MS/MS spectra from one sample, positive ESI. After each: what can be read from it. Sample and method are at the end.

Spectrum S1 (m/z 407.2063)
95.049 64 C6H7O+
105.070 64 C8H9+
119.086 65 C9H11+
135.080 67 C9H11O+
171.117 64 C13H15+
199.111 72 C14H15O+
241.122 86 C16H17O2+
255.139 86 C17H19O2+
269.117 79
283.133 74
287.129 68 C17H19O4+
297.148 74 C19H21O3+
301.144 74 C18H21O4+
311.128 64 C19H19O4+ (C3H12O3 lost)
311.165 68 C20H23O3+ (C2H8O4 lost)
329.139 92 C19H21O5+ (C3H10O2 lost)
329.170 96
343.191 72 C21H27O4+ (CH2O2 + H2O lost)
347.149 69 C19H23O6+ (C3H8O lost)
375.141 77
389.200 81
407.208 100 C22H31O7+ (precursor)
Annotation: Ion C22H31O7+, likely [M+H]+ of C22H30O7; structure open. (p = 0.83). tR 446 s.

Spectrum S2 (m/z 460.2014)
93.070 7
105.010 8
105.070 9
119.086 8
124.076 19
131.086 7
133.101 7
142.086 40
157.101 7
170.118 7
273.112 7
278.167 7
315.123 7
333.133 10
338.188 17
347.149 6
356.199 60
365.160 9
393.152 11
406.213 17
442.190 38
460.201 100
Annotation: Precursor loses H2O to 442.190. By mass alone: 157.101 C12H13+, 142.086 C7H12NO2+, 133.101 C10H13+, 131.086 C10H11+, 124.076 C7H10NO+, 119.086 C9H11+, 105.070 C8H9+, 93.070 C7H9+. tR 443 s.

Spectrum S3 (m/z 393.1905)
109.065 34 C7H9O+
145.101 36 C11H13+
157.101 37 C12H13+
159.117 34 C12H15+
171.117 38 C13H15+
227.107 38 C15H15O2+
241.123 51 C16H17O2+
255.138 48 C17H19O2+
269.154 48 C18H21O2+
273.149 34 C17H21O3+
283.133 46 C18H19O3+
287.164 38 C18H23O3+
297.149 57 C19H21O3+ (C2H8O4 lost)
301.144 34 C18H21O4+ (C3H8O3 lost)
315.123 36 C18H19O5+ (C3H10O2 lost)
315.159 57 C19H23O4+ (C2H6O3 lost)
329.176 33 C20H25O4+ (CH2O2 + H2O lost)
333.171 38 C19H25O5+ (C2H4O2 lost)
357.170 35 C21H25O5+ (2 H2O lost)
361.166 38
375.178 64
393.191 100 C21H29O7+ (precursor)
Annotation: Ion C21H29O7+, likely [M+H]+ of C21H28O7; structure open. (p = 0.87). tR 446 s.

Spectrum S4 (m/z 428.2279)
95.049 35 C6H7O+
97.065 24 C6H9O+
125.060 33 C7H9O2+
137.096 29 C9H13O+
165.091 100 C10H13O2+
245.117 22
283.133 23 C18H19O3+
287.128 25
301.107 23
301.144 41 C18H21O4+
315.159 39 C19H23O4+
319.154 26 C18H23O5+
333.133 22 C18H21O6+ (C3H13NO2 lost)
333.170 48 C19H25O5+ (C2H9NO3 lost)
343.154 27 C20H23O5+ (CH11NO3 lost)
347.180 22
361.125 28
361.166 40
375.181 28 C21H27O6+ (2 H2O + NH3 lost)
379.134 35
379.181 32
393.195 45
Annotation: Tentative composition C21H34NO8+. (p = 0.57). tR 444 s.

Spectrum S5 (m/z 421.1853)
93.070 20 C7H9+
105.070 21 C8H9+
107.085 22 C8H11+
109.065 27 C7H9O+
119.086 22 C9H11+
135.080 22 C9H11O+
137.060 21 C8H9O2+
143.086 23 C11H11+
157.101 24 C12H13+
161.095 20 C11H13O+
173.097 21 C12H13O+
211.112 24 C15H15O+
241.124 21
283.133 26 C18H19O3+
297.149 23 C19H21O3+
311.128 24 C19H19O4+
315.159 21 C19H23O4+
325.144 21 C20H21O4+ (C2H8O4 lost)
343.154 33 C20H23O5+ (C2H6O3 lost)
389.157 23
403.170 25
421.187 100 C22H29O8+ (precursor)
Annotation: Ion C22H29O8+, likely [M+H]+ of C22H28O8; structure open. (p = 0.83). tR 441 s.

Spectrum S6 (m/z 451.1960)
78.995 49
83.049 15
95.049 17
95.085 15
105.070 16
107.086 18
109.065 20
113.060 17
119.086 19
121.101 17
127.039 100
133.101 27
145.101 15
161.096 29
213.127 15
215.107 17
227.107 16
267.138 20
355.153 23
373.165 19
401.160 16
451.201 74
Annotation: By mass alone: 145.101 C11H13+, 133.101 C10H13+, 127.039 C6H7O3+, 121.101 C9H13+, 119.086 C9H11+, 113.060 C6H9O2+, 109.065 C7H9O+, 107.086 C8H11+, 105.070 C8H9+, 95.085 C7H11+, 95.049 C6H7O+, 83.049 C5H7O+. tR 443 s.

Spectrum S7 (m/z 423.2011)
93.070 64 C7H9+
95.049 60 C6H7O+
95.086 62 C7H11+
107.086 80 C8H11+
109.065 60 C7H9O+
119.086 71 C9H11+
123.080 60 C8H11O+
135.081 62 C9H11O+
147.081 59 C10H11O+
161.096 71 C11H13O+
211.113 63
225.128 70 C16H17O+
229.123 65 C15H17O2+
267.138 70
285.149 70 C18H21O3+
299.164 76 C19H23O3+
313.143 70 C19H21O4+
327.159 100 C20H23O4+ (C2H8O4 lost)
345.170 82 C20H25O5+ (C2H6O3 lost)
355.154 70 C21H23O5+ (CH8O3 lost)
373.164 93 C21H25O6+ (CH6O2 lost)
405.188 88
Annotation: Ion C22H31O8+, likely [M+H]+ of C22H30O8; structure open. Class: Prenol lipids. (p = 0.85). tR 453 s.

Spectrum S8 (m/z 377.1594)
81.070 30 C6H9+
109.065 23 C7H9O+
137.060 25 C8H9O2+
173.096 23 C12H13O+
183.117 25 C14H15+
211.112 26 C15H15O+
229.122 25 C15H17O2+
243.139 23 C16H19O2+
253.122 23 C17H17O2+
257.118 25 C16H17O3+
271.133 23 C17H19O3+
271.167 22
285.149 22 C18H21O3+ (C2H4O4 lost)
299.128 28 C18H19O4+ (C2H6O3 lost)
299.165 31 C19H23O3+ (CH2O4 lost)
313.180 24
327.159 27
331.154 22 C19H23O5+ (CH2O2 lost)
341.176 25
359.149 34 C20H23O6+ (H2O lost)
359.187 35
377.158 100 C20H25O7+ (precursor)
Annotation: Composition C20H25O7+; not identified further. (p = 1.00). tR 440 s.

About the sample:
Source given for the study: environmental samples
MS platform: Q Exactive
Run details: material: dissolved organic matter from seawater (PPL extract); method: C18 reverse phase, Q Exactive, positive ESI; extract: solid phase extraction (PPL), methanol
Title: Lab ETNP 2017 and 2018
Repository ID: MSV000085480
